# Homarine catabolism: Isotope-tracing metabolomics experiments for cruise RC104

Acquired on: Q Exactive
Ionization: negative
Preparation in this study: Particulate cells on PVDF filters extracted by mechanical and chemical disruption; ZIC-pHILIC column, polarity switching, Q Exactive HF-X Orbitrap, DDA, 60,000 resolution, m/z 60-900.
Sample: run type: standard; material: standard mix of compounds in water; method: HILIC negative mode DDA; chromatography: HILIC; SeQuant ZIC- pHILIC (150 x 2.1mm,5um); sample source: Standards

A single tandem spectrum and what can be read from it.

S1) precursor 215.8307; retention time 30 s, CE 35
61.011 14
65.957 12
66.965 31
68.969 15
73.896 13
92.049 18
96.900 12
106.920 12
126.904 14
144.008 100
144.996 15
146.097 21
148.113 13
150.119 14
Unassigned.
